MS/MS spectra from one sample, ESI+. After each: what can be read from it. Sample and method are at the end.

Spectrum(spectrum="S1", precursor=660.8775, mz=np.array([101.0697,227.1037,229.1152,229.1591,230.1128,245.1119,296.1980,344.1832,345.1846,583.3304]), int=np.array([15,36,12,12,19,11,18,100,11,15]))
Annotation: Low-mass fragments fit 101.0697 C4H9N2O+. RT 4.3 min.

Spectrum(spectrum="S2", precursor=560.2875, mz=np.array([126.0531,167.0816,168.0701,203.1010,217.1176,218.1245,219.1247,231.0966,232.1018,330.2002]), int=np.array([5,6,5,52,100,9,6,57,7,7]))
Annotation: Ion C24H42N5O10+, likely [M+H]+ of C24H41N5O10; structure open. RT 2.6 min.
Candidates for C24H41N5O10 [M+H]+, with the chance of each: CCC(C)C(NC(=O)C(CCC(=O)O)NC(=O)C(N)C(C)O)C(=O)N1CCCC1C(=O)NC(C(=O)O)C(C)O (in silico), p=0.10 | CC(C)CC(NC(=O)C(CCC(=O)O)NC(=O)C(N)C(C)O)C(=O)N1CCCC1C(=O)NC(C(=O)O)C(C)O (in silico), p=0.05 | something else, p=0.85
Annotated peaks: 231.0966 C9H15N2O5+ | 218.1245 C7H16N5O3+ | 217.1176 C9H17N2O4+ | 167.0816 C8H11N2O2+

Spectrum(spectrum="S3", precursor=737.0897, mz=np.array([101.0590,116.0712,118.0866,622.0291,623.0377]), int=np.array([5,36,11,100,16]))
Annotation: Low-mass fragments fit 118.0866 C5H12NO2+, 116.0712 C5H10NO2+. RT 0.3 min.

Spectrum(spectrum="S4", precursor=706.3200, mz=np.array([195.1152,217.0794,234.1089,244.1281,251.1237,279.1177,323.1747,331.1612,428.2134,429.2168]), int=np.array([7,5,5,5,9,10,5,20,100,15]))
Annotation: Ion C32H48N7O9S+, likely [M+H]+ of C32H47N7O9S; structure open. A better scan would help confirm this. RT 2.7 min.
Candidates for C32H47N7O9S [M+H]+, with the chance of each: CSCCC(N)C(=O)NC(Cc1ccccc1)C(=O)N1CCCC1C(=O)N1CCCC1C(=O)NC(CCC(N)=O)C(=O)NC(CO)C(=O)O (in silico), p=0.19 | something else, p=0.81

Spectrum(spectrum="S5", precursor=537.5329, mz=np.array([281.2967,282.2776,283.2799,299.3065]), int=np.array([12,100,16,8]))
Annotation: Tentatively N-[2-(hexadecanoylamino)ethyl]hexadecanamide, CCCCCCCCCCCCCCCC(=O)NCCNC(=O)CCCCCCCCCCCCCCC or a related isomer (C34H68N2O2, [M+H]+). RT 9.5 min.
Candidates for C34H68N2O2 [M+H]+, with the chance of each: N-[2-(hexadecanoylamino)ethyl]hexadecanamide, CCCCCCCCCCCCCCCC(=O)NCCNC(=O)CCCCCCCCCCCCCCC, p=0.66 | something else, p=0.34
Annotated peaks: 299.3065 C18H39N2O+ | 282.2776 C18H36NO+ | 281.2967 C18H37N2+

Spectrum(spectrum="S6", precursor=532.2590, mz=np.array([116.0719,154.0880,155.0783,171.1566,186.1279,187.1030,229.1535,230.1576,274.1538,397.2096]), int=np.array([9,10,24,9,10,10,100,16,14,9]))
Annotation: Low-mass fragments fit 154.0880 C8H12NO2+, 116.0719 C5H10NO2+. RT 3.8 min.

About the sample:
Instrument: maXis
Sample: setting: bioreactor; time: 1 h
Data set: Bile Acid Bioreactor Samples
